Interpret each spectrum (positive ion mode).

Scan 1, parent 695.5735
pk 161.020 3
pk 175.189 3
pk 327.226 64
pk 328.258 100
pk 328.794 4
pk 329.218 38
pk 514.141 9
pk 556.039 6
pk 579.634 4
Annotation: Composition C47H76NaO2+; not identified further. This scan alone may not settle the call. Some main peaks are unassigned, so the spectrum may be mixed. Eluted at 41.3 min.

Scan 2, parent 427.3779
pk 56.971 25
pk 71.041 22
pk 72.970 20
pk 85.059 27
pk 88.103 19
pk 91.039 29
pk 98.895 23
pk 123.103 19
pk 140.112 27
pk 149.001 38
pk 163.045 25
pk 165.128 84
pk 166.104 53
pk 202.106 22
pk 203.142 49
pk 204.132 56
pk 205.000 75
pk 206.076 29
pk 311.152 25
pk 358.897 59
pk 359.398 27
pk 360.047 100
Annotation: Composition C26H51O4+; not identified further. This scan alone may not settle the call. Some main peaks are unassigned, so the spectrum may be mixed. Eluted at 41.3 min.

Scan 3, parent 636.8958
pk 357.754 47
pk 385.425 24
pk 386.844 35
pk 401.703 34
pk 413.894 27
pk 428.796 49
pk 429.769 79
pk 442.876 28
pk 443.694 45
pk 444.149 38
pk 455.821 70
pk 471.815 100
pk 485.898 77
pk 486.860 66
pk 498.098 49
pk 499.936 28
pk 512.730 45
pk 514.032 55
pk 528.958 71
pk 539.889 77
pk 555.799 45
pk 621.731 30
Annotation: Likely inorganic or metal-containing ion. Confidence 0.65. Eluted at 41.3 min.

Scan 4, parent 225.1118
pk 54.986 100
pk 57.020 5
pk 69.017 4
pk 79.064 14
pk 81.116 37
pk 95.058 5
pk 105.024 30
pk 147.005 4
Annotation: Composition C12H17O4+; not identified further. This scan alone may not settle the call. Some main peaks are unassigned, so the spectrum may be mixed. Eluted at 41.3 min.

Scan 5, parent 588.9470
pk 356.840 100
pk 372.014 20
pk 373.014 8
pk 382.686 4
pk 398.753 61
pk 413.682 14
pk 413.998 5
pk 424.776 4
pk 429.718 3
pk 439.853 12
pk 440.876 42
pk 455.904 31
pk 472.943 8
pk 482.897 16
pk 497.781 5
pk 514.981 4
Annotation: Likely inorganic or metal-containing ion. Confidence 0.65. Eluted at 41.3 min.

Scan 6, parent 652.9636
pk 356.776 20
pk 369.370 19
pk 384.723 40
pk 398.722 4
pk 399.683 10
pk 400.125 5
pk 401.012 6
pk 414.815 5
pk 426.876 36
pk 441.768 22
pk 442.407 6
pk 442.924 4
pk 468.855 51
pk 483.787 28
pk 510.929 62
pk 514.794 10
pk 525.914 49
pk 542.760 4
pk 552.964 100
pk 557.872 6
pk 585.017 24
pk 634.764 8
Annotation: Likely inorganic or metal-containing ion. Confidence 0.65. Eluted at 41.3 min.

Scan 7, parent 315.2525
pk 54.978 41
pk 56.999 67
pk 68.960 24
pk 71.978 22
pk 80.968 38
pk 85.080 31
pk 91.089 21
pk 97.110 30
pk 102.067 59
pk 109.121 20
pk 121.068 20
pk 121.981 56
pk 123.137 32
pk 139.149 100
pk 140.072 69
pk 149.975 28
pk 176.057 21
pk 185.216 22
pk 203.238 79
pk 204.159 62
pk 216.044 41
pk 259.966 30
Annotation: Tentative composition C18H35O4+. This scan alone may not settle the call. Some main peaks are unassigned, so the spectrum may be mixed. Eluted at 41.3 min.

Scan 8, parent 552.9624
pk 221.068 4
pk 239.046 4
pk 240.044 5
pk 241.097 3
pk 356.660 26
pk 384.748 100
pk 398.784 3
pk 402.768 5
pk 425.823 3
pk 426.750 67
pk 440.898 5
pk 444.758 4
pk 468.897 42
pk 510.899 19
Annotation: Likely inorganic or metal-containing ion. Confidence 0.65. Eluted at 41.3 min.

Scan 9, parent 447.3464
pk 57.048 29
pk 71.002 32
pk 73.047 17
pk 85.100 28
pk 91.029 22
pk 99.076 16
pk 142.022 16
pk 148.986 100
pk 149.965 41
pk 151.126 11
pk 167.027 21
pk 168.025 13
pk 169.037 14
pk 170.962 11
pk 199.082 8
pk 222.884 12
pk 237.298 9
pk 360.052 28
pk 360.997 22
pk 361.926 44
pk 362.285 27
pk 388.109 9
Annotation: Tentative composition C28H47O4+. Some main peaks are unassigned, so the spectrum may be mixed. Eluted at 41.3 min.

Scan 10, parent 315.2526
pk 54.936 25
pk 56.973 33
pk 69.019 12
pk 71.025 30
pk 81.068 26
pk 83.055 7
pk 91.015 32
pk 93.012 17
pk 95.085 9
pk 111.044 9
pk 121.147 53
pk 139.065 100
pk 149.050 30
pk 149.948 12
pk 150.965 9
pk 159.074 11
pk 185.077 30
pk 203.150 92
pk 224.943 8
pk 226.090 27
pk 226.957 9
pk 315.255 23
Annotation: Tentative composition C18H35O4+. This scan alone may not settle the call. Some main peaks are unassigned, so the spectrum may be mixed. Eluted at 41.3 min.

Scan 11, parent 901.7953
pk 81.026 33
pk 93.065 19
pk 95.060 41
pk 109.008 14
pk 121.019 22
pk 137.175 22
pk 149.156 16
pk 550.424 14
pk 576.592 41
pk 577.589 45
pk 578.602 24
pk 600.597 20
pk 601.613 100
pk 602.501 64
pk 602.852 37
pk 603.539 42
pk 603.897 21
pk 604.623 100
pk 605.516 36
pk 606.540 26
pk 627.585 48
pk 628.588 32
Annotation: Tentative composition C56H105N2O6+. Another ion of the same compound would help confirm this. Eluted at 41.3 min.

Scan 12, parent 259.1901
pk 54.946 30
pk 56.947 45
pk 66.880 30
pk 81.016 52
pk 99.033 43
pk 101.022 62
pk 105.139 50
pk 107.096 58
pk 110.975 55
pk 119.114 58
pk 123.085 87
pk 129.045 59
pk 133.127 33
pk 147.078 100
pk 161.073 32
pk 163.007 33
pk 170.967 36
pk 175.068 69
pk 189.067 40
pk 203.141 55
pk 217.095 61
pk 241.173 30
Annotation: Unknown. Eluted at 41.3 min.

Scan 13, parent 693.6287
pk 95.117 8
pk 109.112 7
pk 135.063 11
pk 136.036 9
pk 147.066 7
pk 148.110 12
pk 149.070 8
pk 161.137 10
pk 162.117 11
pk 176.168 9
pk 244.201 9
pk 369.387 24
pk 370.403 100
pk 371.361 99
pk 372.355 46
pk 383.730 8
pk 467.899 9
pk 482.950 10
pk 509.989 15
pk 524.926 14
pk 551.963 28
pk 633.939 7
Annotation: Unknown. Eluted at 41.3 min.

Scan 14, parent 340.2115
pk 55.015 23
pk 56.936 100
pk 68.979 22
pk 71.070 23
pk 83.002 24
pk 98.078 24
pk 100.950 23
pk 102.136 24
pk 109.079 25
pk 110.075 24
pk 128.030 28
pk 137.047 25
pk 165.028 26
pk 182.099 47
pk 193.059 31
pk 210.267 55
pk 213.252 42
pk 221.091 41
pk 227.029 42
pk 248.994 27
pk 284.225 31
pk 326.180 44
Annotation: No confident match or formula. Eluted at 41.3 min.

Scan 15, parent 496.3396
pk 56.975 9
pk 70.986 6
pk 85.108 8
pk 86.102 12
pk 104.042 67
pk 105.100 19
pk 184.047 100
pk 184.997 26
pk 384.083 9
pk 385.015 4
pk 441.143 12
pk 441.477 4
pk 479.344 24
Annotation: Tentative composition C24H51NO7P+. This scan alone may not settle the call. Some main peaks are unassigned, so the spectrum may be mixed. Eluted at 41.3 min.

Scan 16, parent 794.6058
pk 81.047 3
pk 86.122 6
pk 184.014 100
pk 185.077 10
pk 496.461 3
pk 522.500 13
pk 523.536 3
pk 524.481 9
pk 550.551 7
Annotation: A weak lead: PC O-38:5, C46H84NO7P, [M+H]+. Confidence 0.57. Eluted at 41.3 min.
Assigned peaks: 522.500 = C37H64N+; 524.481 = C36H62NO+

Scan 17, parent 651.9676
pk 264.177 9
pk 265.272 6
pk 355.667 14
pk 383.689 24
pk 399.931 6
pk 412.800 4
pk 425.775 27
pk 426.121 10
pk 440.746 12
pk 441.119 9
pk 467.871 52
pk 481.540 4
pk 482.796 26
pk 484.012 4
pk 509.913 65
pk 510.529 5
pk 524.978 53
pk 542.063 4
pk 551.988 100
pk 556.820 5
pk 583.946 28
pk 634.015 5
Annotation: Likely inorganic or metal-containing ion. Confidence 0.65. Eluted at 41.3 min.

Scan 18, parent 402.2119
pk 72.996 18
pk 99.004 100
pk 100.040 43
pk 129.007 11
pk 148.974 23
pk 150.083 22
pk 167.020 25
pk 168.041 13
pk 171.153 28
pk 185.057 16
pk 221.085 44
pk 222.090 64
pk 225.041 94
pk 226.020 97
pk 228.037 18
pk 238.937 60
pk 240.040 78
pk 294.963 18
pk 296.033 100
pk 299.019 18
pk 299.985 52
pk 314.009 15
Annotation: Likely siloxane background ion. This scan alone may not settle the call. Confidence 0.93. Eluted at 41.3 min.

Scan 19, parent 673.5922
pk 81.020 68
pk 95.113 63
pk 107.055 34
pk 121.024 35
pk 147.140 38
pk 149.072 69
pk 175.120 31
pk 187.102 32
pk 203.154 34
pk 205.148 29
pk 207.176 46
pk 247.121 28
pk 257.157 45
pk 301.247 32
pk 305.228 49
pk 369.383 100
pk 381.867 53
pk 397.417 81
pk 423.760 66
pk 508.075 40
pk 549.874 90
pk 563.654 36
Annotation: Composition C47H77O2+; not identified further. This scan alone may not settle the call. Some main peaks are unassigned, so the spectrum may be mixed. Eluted at 41.3 min.

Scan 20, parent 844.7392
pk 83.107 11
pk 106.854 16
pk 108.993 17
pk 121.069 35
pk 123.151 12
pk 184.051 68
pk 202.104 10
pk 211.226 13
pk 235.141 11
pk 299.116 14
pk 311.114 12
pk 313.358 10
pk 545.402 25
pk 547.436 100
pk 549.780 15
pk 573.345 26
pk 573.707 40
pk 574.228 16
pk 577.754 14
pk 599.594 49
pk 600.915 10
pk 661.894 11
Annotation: Tentative composition C53H98NO6+. Eluted at 41.3 min.

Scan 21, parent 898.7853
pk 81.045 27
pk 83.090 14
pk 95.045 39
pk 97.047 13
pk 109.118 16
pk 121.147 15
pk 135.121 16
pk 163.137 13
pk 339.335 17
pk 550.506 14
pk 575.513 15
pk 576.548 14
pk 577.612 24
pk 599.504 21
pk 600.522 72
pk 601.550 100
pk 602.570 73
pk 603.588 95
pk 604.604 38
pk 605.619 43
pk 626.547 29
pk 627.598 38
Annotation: Tentative composition C57H104NO6+. Eluted at 41.3 min.

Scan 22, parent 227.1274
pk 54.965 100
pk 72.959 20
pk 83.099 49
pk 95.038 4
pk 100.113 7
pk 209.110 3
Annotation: Tentative composition C12H19O4+. This scan alone may not settle the call. Some main peaks are unassigned, so the spectrum may be mixed. Eluted at 41.3 min.

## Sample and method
Organism or sample type: Homo sapiens
MS platform: Orbitrap Eclipse
Preparation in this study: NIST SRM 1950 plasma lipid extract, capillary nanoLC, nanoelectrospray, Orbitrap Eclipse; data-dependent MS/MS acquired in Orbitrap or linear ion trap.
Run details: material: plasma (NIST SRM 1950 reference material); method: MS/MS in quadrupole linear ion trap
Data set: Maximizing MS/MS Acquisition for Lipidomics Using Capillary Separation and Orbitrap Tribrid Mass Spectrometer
